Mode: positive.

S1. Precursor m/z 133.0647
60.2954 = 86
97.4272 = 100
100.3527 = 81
Ion formula C9H9O+; adduct and structure open. Possibly formed in the source. Much of the strong signal is not assigned to this ion. Elutes at 373 s. Collision energy 30.

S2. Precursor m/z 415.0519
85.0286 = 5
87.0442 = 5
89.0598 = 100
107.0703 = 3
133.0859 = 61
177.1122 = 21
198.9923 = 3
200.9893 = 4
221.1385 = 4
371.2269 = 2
Low-mass fragments fit 89.0598 C4H9O2+, 87.0442 C4H7O2+, 85.0286 C4H5O2+. Commonly read as 89.0598 (polyethylene glycol unit), though other structures fit. Formula: undetermined. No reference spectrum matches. The spectrum may be mixed. Elutes at 373 s. Collision energy 30.

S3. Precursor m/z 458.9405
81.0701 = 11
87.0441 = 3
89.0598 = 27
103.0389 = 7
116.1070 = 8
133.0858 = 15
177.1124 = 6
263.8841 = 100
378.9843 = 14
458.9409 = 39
Ion formula probably C13H19Br2N2O4S+. The selected precursor is its M+2 isotope peak. Elutes at 380 s. Collision energy 30.

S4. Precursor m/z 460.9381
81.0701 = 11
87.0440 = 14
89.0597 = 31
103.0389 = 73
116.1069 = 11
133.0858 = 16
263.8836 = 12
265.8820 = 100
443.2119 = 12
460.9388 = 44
Low-mass fragments fit 116.1069 C6H14NO+, 103.0389 C4H7O3+, 89.0597 C4H9O2+, 87.0440 C4H7O2+, 81.0701 C6H9+. Commonly read as 89.0597 (polyethylene glycol unit), though other structures fit. Formula: undetermined. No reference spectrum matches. The spectrum may be mixed. Elutes at 382 s. Collision energy 30.

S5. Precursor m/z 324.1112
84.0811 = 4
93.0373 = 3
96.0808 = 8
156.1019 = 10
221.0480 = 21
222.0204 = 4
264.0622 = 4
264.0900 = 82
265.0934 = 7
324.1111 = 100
Precursor loses C2H4O2 to 264.0900. Tentative formulas, best first: C12H22NO7S+ (79% of fragment height); C15H19ClN3O3+ (71% of fragment height). Under C12H22NO7S+: peaks explained: 264.0900 C10H18NO5S+, 221.0480 C8H13O5S+, 156.1019 C8H14NO2+, 96.0808 C6H10N+, 84.0811 C5H10N+. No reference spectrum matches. Elutes at 385 s. Collision energy 30.

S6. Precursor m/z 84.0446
55.0548 = 3
56.0501 = 49 (C3H6N+ (CO lost))
67.0421 = 3
67.0548 = 4
70.9893 = 2
84.0445 = 100 (C4H6NO+ precursor)
Likely formula C4H5NO ([M+H]+, ion C4H6NO+). The spectrum may be mixed. Elutes at 392 s. Collision energy 30.

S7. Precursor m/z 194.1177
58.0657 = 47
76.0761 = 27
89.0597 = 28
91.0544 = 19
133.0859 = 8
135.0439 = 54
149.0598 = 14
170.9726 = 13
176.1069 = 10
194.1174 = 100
Precursor loses H2O to 176.1069, C2H7N to 149.0598, C3H9N to 135.0439. Low-mass fragments fit 91.0544 C7H7+, 89.0597 C4H9O2+, 76.0761 C3H10NO+, 58.0657 C3H8N+. Commonly read as 91.0544 (benzyl or tropylium), 89.0597 (polyethylene glycol unit), though other structures fit. Formula: undetermined. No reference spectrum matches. Elutes at 397 s. Collision energy 30.

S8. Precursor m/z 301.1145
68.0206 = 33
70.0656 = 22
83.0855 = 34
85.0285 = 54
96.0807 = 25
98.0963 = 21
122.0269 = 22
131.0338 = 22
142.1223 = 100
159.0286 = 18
Low-mass fragments fit 142.1223 C8H16NO+, 131.0338 C5H7O4+, 98.0963 C6H12N+, 96.0807 C6H10N+, 85.0285 C4H5O2+, 83.0855 C6H11+, 70.0656 C4H8N+. Commonly read as 70.0656 (proline immonium), though other structures fit. Tentative formulas, best first: C11H17N4O6+ (78% of fragment height). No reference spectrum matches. Elutes at 400 s. Collision energy 30.

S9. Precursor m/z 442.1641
70.0658 = 2
84.0808 = 2
86.0967 = 3
135.0554 = 4 (C7H7N2O+)
163.0503 = 37 (C8H7N2O2+)
191.0815 = 100 (C10H11N2O2+)
192.0844 = 5
442.1639 = 89 (C22H25ClN5O3+ precursor)
[M+H]+ of C22H24ClN5O3; a weak lead is O=c1[nH]c2cc(O)ccc2n1CCCN1CCC(n2c(=O)[nH]c3cc(Cl)ccc32)CC1 or something close to it. Class: Benzimidazoles. Elutes at 419 s. Collision energy 30.
Structure candidates for C22H24ClN5O3 [M+H]+, most likely first: 0.39 O=c1[nH]c2cc(O)ccc2n1CCCN1CCC(n2c(=O)[nH]c3cc(Cl)ccc32)CC1 | 0.21 O=c1[nH]c2ccc(O)cc2n1CCCN1CCC(n2c(=O)[nH]c3cc(Cl)ccc32)CC1 | 0.10 O=c1[nH]c2cccc(O)c2n1CCCN1CCC(n2c(=O)[nH]c3cc(Cl)ccc32)CC1 | 0.30 something else

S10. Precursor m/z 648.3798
69.0030 = 17
86.0604 = 14
87.0443 = 48 (C4H7O2+)
89.0597 = 100 (C4H9O2+)
99.0440 = 25 (C5H7O2+)
111.0439 = 14 (C6H7O2+)
133.0857 = 49
631.3557 = 74 (C28H55O15+ (NH3 lost))
632.3577 = 13
648.3789 = 16 (C28H58NO15+ precursor)
Likely formula C28H54O15 ([M+NH4]+, ion C28H58NO15+). Elutes at 429 s. Collision energy 30.
Structure candidates for C28H54O15 [M+NH4]+, most likely first: 0.19 O=C(O)CCCCC(=O)OCCOCCOCCOCCOCCOCCOCCOCCOCCOCCOCCO | 0.05 OCCOCCOCCOCCOCCOCCOC1COC2C(OCCOCCOCCOCCOCCO)COC12 (in silico) | 0.76 something else

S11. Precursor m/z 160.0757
113.9636 = 7
115.9791 = 5
117.0573 = 5
118.0649 = 100 (C8H8N+ (C2H2O lost))
131.0728 = 6
131.9739 = 22
132.0804 = 36 (C9H10N+ (CO lost))
137.9869 = 6
149.9846 = 19
160.0757 = 23 (C10H10NO+ precursor)
Ion formula probably C10H10NO+. The call may need more than this one scan. Elutes at 441 s. Collision energy 30.
Structure candidates for C10H9NO [M+H]+, most likely first: 0.12 3-Acetylindole, CC(=O)c1c[nH]c2ccccc12 | 0.05 Indole-3-acetaldehyde, O=CCc1c[nH]c2ccccc12 | 0.83 something else

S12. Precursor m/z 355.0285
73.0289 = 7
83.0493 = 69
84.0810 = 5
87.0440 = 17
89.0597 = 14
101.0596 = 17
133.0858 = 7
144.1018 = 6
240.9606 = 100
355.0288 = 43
Low-mass fragments fit 144.1018 C7H14NO2+, 101.0596 C5H9O2+, 89.0597 C4H9O2+, 87.0440 C4H7O2+, 83.0493 C5H7O+, 73.0289 C3H5O2+. Tentative formulas, best first: C14H16BrN2O4+ (86% of fragment height). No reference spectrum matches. The spectrum may be mixed. Elutes at 445 s. Collision energy 30.

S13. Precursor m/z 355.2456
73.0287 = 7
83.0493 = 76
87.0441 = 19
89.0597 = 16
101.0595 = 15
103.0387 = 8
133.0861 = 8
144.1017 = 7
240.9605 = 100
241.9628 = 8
Low-mass fragments fit 144.1017 C7H14NO2+, 103.0387 C4H7O3+, 101.0595 C5H9O2+, 89.0597 C4H9O2+, 87.0441 C4H7O2+, 83.0493 C5H7O+, 73.0287 C3H5O2+. Commonly read as 89.0597 (polyethylene glycol unit), though other structures fit. Formula: undetermined. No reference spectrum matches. The spectrum may be mixed. Elutes at 446 s. Collision energy 30.

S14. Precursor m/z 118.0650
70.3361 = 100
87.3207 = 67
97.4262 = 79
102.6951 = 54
Ion formula C8H8N+; adduct and structure open. Possibly formed in the source. Much of the strong signal is not assigned to this ion. The spectrum may be mixed. Elutes at 449 s. Collision energy 30.

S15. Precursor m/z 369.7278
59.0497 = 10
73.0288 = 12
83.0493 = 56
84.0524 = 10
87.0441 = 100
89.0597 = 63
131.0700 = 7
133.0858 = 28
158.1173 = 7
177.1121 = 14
Low-mass fragments fit 158.1173 C8H16NO2+, 131.0700 C6H11O3+, 89.0597 C4H9O2+, 87.0441 C4H7O2+, 83.0493 C5H7O+, 73.0288 C3H5O2+, 59.0497 C3H7O+. Commonly read as 89.0597 (polyethylene glycol unit), though other structures fit. Formula: undetermined. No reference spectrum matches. The spectrum may be mixed. Elutes at 449 s. Collision energy 30.

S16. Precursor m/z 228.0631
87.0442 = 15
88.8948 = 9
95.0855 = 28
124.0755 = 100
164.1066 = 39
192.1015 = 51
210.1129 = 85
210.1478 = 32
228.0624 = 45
Ion formula C11H11NNaO3+; adduct and structure open. Another ion of the same compound would help confirm this. Elutes at 450 s. Collision energy 30.

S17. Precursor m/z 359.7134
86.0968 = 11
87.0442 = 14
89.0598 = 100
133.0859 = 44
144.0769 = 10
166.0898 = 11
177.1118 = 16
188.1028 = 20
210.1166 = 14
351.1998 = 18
Low-mass fragments fit 144.0769 C5H10N3O2+, 89.0598 C4H9O2+, 87.0442 C4H7O2+, 86.0968 C5H12N+. Commonly read as 89.0598 (polyethylene glycol unit), though other structures fit. Formula: undetermined. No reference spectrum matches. Elutes at 457 s. Collision energy 30.

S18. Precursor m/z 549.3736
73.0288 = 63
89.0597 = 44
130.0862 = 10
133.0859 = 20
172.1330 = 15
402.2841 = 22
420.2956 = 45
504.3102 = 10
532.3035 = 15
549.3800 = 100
Tentative formulas, best first: C27H53N2O9+ (73% of fragment height). If right, neutral C27H52N2O9, [M+H]+. Under C27H53N2O9+: fragment formulas: 420.2956 C21H42NO7+, 402.2841 C21H40NO6+, 172.1330 C9H18NO2+, 130.0862 C6H12NO2+, 89.0597 C4H9O2+, 73.0288 C3H5O2+. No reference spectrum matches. Elutes at 461 s. Collision energy 30.

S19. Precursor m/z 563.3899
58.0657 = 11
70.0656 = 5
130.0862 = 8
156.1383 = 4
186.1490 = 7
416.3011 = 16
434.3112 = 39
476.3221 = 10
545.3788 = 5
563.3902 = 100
Precursor loses H2O to 545.3788. Tentative formulas, best first: C28H55N2O9+ (89% of fragment height). If right, neutral C28H54N2O9, [M+H]+. Under C28H55N2O9+: assigned ions: 545.3788 C28H53N2O8+, 476.3221 C24H46NO8+, 434.3112 C22H44NO7+, 416.3011 C22H42NO6+, 186.1490 C10H20NO2+, 156.1383 C9H18NO+, 130.0862 C6H12NO2+, 70.0656 C4H8N+, 58.0657 C3H8N+. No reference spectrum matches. Elutes at 461 s. Collision energy 30.

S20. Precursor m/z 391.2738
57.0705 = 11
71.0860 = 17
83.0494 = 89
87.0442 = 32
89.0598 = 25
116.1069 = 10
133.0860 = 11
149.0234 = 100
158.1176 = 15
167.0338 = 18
Low-mass fragments fit 158.1176 C8H16NO2+, 116.1069 C6H14NO+, 89.0598 C4H9O2+, 87.0442 C4H7O2+, 83.0494 C5H7O+, 71.0860 C5H11+, 57.0705 C4H9+. Commonly read as 89.0598 (polyethylene glycol unit), though other structures fit. Formula: undetermined. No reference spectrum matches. The spectrum may be mixed. Elutes at 463 s. Collision energy 30.

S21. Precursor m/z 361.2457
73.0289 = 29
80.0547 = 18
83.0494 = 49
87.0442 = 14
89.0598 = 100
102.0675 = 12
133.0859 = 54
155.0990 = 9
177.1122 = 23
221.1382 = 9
Likely multiply charged ion. Another ion of the same compound would help confirm this. Elutes at 465 s. Collision energy 30.

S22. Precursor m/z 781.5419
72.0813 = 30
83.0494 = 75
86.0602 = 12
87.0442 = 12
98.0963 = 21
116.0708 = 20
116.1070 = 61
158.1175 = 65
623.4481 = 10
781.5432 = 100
Low-mass fragments fit 158.1175 C8H16NO2+, 116.1070 C6H14NO+, 116.0708 C5H10NO2+, 98.0963 C6H12N+, 87.0442 C4H7O2+, 86.0602 C4H8NO+, 83.0494 C5H7O+, 72.0813 C4H10N+. Formula: undetermined. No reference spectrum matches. Elutes at 466 s. Collision energy 30.

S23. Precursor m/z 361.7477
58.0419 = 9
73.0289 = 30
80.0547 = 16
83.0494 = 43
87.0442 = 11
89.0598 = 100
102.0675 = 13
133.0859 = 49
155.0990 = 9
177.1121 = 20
Low-mass fragments fit 89.0598 C4H9O2+, 87.0442 C4H7O2+, 83.0494 C5H7O+, 73.0289 C3H5O2+. Commonly read as 89.0598 (polyethylene glycol unit), though other structures fit. Formula: undetermined. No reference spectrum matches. The spectrum may be mixed. Elutes at 466 s. Collision energy 30.

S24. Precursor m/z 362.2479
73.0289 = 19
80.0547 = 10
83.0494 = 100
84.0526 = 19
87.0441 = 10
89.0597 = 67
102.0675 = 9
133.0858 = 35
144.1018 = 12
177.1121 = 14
Low-mass fragments fit 144.1018 C7H14NO2+, 89.0597 C4H9O2+, 87.0441 C4H7O2+, 83.0494 C5H7O+, 73.0289 C3H5O2+. Commonly read as 89.0597 (polyethylene glycol unit), though other structures fit. Formula: undetermined. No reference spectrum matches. The spectrum may be mixed. Elutes at 469 s. Collision energy 30.

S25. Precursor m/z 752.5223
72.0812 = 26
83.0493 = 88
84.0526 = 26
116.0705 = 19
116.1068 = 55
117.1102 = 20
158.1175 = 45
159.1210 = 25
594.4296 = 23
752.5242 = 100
Low-mass fragments fit 158.1175 C8H16NO2+, 116.1068 C6H14NO+, 116.0705 C5H10NO2+, 83.0493 C5H7O+, 72.0812 C4H10N+. Formula: undetermined. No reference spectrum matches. Elutes at 470 s. Collision energy 30.

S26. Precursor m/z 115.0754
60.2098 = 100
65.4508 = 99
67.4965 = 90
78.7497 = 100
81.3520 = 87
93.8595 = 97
Ion formula probably C6H11O2+. Another ion of the same compound would help confirm this. Much of the strong signal is not assigned to this ion. Elutes at 471 s. Collision energy 30.

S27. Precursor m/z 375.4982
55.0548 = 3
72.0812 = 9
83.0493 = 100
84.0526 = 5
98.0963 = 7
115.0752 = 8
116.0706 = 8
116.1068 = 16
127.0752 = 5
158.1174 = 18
Low-mass fragments fit 158.1174 C8H16NO2+, 116.1068 C6H14NO+, 116.0706 C5H10NO2+, 115.0752 C6H11O2+, 98.0963 C6H12N+, 83.0493 C5H7O+, 72.0812 C4H10N+. Formula: undetermined. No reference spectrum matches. The spectrum may be mixed. Elutes at 471 s. Collision energy 30.

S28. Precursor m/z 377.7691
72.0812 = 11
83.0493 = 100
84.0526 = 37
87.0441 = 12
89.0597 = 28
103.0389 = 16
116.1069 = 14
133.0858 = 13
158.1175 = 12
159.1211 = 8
Low-mass fragments fit 158.1175 C8H16NO2+, 116.1069 C6H14NO+, 103.0389 C4H7O3+, 89.0597 C4H9O2+, 87.0441 C4H7O2+, 83.0493 C5H7O+, 72.0812 C4H10N+. Commonly read as 89.0597 (polyethylene glycol unit), though other structures fit. Formula: undetermined. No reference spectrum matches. The spectrum may be mixed. Elutes at 471 s. Collision energy 30.

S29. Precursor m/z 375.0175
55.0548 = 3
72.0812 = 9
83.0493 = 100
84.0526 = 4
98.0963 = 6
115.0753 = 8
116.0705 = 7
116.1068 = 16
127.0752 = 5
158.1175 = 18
Low-mass fragments fit 158.1175 C8H16NO2+, 116.1068 C6H14NO+, 116.0705 C5H10NO2+, 115.0753 C6H11O2+, 98.0963 C6H12N+, 83.0493 C5H7O+, 72.0812 C4H10N+. Formula: undetermined. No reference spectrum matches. The spectrum may be mixed. Elutes at 471 s. Collision energy 30.

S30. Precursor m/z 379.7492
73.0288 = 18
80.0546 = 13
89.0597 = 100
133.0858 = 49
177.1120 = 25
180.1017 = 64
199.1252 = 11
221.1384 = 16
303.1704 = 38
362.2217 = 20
Low-mass fragments fit 89.0597 C4H9O2+, 73.0288 C3H5O2+. Commonly read as 89.0597 (polyethylene glycol unit), though other structures fit. Formula: undetermined. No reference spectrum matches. The spectrum may be mixed. Elutes at 472 s. Collision energy 30.

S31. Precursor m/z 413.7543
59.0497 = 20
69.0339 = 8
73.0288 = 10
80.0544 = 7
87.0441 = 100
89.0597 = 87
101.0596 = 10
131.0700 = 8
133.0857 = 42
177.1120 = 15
Low-mass fragments fit 131.0700 C6H11O3+, 101.0596 C5H9O2+, 89.0597 C4H9O2+, 87.0441 C4H7O2+, 73.0288 C3H5O2+, 69.0339 C4H5O+, 59.0497 C3H7O+. Commonly read as 89.0597 (polyethylene glycol unit), though other structures fit. Formula: undetermined. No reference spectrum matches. Elutes at 472 s. Collision energy 30.

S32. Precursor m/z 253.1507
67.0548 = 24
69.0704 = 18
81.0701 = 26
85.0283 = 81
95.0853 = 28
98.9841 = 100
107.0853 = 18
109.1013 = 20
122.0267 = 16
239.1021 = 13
Low-mass fragments fit 109.1013 C8H13+, 95.0853 C7H11+, 85.0283 C4H5O2+, 81.0701 C6H9+. Formula: undetermined. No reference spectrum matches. Elutes at 473 s. Collision energy 30.

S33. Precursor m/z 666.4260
59.0497 = 8 (C3H7O+)
87.0442 = 27 (C4H7O2+)
89.0597 = 100 (C4H9O2+)
131.0702 = 7 (C6H11O3+)
133.0857 = 46
177.1117 = 20 (C8H17O4+)
591.3549 = 7
631.3898 = 4 (C29H59O14+ (H2O + NH3 lost))
649.4009 = 18 (C29H61O15+ (NH3 lost))
666.4276 = 25 (C29H64NO15+ precursor)
Likely formula C29H60O15 ([M+NH4]+, ion C29H64NO15+). Class: Organooxygen compounds. Elutes at 474 s. Collision energy 30.
Structure candidates for C29H60O15 [M+NH4]+, most likely first: 0.16 COCCOCCOCCOCCOCCOCCOCCOCCOCCOCCOCCOCCOCCOCCO | 0.06 OCCOCCOCCOCCOCCOCCOCCCOCCOCCOCCOCCOCCOCCOCCO (in silico) | 0.78 something else

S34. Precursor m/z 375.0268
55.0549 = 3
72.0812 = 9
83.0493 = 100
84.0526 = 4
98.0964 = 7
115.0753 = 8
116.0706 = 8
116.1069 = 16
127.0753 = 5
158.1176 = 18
Low-mass fragments fit 158.1176 C8H16NO2+, 116.1069 C6H14NO+, 116.0706 C5H10NO2+, 115.0753 C6H11O2+, 98.0964 C6H12N+, 83.0493 C5H7O+, 72.0812 C4H10N+. Formula: undetermined. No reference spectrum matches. The spectrum may be mixed. Elutes at 475 s. Collision energy 30.

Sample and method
Acquired on: Thermo Scientific Q Exactive Plus
